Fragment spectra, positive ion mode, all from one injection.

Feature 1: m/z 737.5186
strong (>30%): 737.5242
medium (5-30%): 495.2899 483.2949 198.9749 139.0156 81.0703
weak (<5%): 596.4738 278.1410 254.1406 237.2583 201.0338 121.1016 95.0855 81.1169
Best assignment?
By mass alone: 121.1016 C9H13+, 95.0855 C7H11+, 81.0703 C6H9+. No formula scored well. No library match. RT 12.1 min.

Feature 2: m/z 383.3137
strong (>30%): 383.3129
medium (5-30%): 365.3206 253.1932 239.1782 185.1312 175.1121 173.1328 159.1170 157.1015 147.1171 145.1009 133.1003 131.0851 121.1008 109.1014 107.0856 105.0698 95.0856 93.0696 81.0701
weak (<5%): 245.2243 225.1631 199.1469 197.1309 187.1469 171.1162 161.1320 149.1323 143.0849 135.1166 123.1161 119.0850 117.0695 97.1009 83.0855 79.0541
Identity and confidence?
Tentative composition C21H44NaO4+. This ion alone may not settle the call. RT 11.6 min.

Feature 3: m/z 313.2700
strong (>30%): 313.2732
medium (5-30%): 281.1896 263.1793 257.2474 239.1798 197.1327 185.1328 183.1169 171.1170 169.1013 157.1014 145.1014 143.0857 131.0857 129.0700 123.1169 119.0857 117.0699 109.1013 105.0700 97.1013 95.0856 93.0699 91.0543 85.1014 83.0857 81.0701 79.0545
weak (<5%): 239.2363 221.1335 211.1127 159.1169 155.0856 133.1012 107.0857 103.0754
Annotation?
By mass alone: 109.1013 C8H13+, 107.0857 C8H11+, 105.0700 C8H9+, 103.0754 C5H11O2+, 97.1013 C7H13+, 95.0856 C7H11+, 93.0699 C7H9+, 91.0543 C7H7+, 85.1014 C6H13+, 83.0857 C6H11+, 81.0701 C6H9+, 79.0545 C6H7+. No formula scored well. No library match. RT 10.6 min.

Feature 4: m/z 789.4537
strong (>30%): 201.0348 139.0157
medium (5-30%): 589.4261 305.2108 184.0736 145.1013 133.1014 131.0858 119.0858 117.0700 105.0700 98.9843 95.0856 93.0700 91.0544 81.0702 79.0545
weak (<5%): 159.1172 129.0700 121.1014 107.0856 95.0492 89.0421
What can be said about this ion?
By mass alone: 145.1013 C11H13+, 133.1014 C10H13+, 131.0858 C10H11+, 119.0858 C9H11+, 117.0700 C9H9+, 105.0700 C8H9+, 95.0856 C7H11+, 93.0700 C7H9+, 91.0544 C7H7+, 81.0702 C6H9+, 79.0545 C6H7+. No formula scored well. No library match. RT 10.9 min.

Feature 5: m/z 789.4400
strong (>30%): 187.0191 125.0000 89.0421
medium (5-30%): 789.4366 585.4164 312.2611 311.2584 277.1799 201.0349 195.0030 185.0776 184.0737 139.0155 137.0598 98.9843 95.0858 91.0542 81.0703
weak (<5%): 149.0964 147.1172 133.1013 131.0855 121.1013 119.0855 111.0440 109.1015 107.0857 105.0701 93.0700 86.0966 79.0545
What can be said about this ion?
By mass alone: 95.0858 C7H11+, 91.0542 C7H7+, 81.0703 C6H9+. No formula scored well. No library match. RT 10.6 min.

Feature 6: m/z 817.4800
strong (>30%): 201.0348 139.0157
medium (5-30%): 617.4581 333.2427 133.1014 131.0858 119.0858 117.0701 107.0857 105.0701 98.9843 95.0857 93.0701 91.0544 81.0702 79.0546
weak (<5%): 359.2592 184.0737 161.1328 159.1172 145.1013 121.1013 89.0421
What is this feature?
By mass alone: 133.1014 C10H13+, 131.0858 C10H11+, 119.0858 C9H11+, 117.0701 C9H9+, 107.0857 C8H11+, 105.0701 C8H9+, 95.0857 C7H11+, 93.0701 C7H9+, 91.0544 C7H7+, 81.0702 C6H9+, 79.0546 C6H7+. No formula scored well. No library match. RT 10.8 min.

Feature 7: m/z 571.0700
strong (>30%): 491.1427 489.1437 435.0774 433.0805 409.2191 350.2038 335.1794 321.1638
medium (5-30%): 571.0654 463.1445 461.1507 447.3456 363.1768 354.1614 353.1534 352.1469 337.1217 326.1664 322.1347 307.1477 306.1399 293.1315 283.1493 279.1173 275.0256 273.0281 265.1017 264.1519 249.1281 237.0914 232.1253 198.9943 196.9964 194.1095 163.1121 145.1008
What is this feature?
By mass alone: 163.1121 C11H15O+, 145.1008 C11H13+. No formula scored well. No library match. RT 11.2 min.

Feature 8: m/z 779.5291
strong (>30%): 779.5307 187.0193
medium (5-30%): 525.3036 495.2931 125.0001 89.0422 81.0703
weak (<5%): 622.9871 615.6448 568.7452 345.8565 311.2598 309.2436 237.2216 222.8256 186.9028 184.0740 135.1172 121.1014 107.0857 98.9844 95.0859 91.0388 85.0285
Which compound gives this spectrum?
By mass alone: 107.0857 C8H11+, 95.0859 C7H11+, 91.0388 C3H7O3+, 81.0703 C6H9+. No formula scored well. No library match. RT 12.7 min.

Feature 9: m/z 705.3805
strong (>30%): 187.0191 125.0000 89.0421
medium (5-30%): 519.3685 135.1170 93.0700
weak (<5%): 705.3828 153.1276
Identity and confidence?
By mass alone: 135.1170 C10H15+, 93.0700 C7H9+. No formula scored well. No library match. RT 10.5 min.

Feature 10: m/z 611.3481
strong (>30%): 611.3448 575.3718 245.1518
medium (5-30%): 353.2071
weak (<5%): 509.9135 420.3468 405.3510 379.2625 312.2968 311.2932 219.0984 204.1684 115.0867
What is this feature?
Precursor loses HCl to 575.3718. By mass alone: 115.0867 C5H11N2O+. No formula scored well. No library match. RT 11.9 min.

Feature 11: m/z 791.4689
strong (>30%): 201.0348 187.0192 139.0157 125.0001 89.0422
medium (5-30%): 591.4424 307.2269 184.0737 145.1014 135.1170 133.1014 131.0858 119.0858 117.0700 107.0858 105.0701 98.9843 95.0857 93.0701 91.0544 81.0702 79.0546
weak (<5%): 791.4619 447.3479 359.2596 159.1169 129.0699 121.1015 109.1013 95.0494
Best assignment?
By mass alone: 145.1014 C11H13+, 135.1170 C10H15+, 133.1014 C10H13+, 131.0858 C10H11+, 119.0858 C9H11+, 117.0700 C9H9+, 107.0858 C8H11+, 105.0701 C8H9+, 95.0857 C7H11+, 93.0701 C7H9+, 91.0544 C7H7+, 81.0702 C6H9+, 79.0546 C6H7+. No formula scored well. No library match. RT 10.7 min.

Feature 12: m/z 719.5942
strong (>30%): 130.0502 [C5H8NO3+] 129.0661 [C5H9N2O2+] 84.0447 [C4H6NO+]
medium (5-30%): 455.3482 [C25H47N2O5+] 437.3397 420.3120 [C25H42NO4+] 308.2950 [C20H38NO+] 291.2680 [C20H35O+] 147.0767 [C5H11N2O3+] 101.0711 [C4H9N2O+] 95.0856 [C7H11+] 83.0608 [C4H7N2+]
weak (<5%): 419.3302 326.3053 [C20H40NO2+] 123.1167 121.1012 109.1014 81.0702 [C6H9+]
Best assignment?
Tentative composition C43H79N2O6+. RT 12.8 min.
Candidates for C43H78N2O6 [M+H]+, with the chance of each: CCCCCCCCC=CCCCCCCCC(=O)OC(CCCCCCCC=CCCCCCCCC)CC(=O)NC(CCC(N)=O)C(=O)O (in silico) 0.11; CCCCCCCCC=CCCCCCCCC(=O)OC(C=CCCCCCCCC)CCCCCCCCC(=O)NC(CCC(N)=O)C(=O)O (in silico) 0.03; CCCCCCC=CCCCCCCCC(=O)OC(CCCC=CCCCCCCCC)CCCCCCCC(=O)NC(CCC(N)=O)C(=O)O (in silico) 0.03; other 0.83

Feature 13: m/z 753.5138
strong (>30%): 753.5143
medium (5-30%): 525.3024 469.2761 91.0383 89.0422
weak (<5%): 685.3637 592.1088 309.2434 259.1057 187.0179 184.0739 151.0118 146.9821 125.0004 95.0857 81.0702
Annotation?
By mass alone: 95.0857 C7H11+, 81.0702 C6H9+. No formula scored well. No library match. RT 12.7 min.

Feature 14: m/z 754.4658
strong (>30%): 184.0738 [C5H15NO4P+] 125.0001 [C2H6O4P+]
medium (5-30%): 187.0192 89.0422 86.0967 [C5H12N+]
weak (<5%): 188.0222
Annotation?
A weak lead: PC 32:6;O2, C40H68NO10P, [M+H]+. RT 10.8 min.

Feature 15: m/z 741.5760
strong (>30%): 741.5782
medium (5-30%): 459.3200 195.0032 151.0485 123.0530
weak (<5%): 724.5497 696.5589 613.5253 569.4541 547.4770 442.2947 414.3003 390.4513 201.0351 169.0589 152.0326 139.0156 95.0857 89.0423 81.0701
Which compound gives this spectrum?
Precursor loses NH3 to 724.5497. By mass alone: 95.0857 C7H11+, 81.0701 C6H9+. No formula scored well. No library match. RT 12.7 min.

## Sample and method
Source: Pseudo-nitzschia delicatissima
Acquired on: Q-Exactive
Run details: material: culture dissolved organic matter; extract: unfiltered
Title: Pseudonitzschia Metabolomes
Keywords: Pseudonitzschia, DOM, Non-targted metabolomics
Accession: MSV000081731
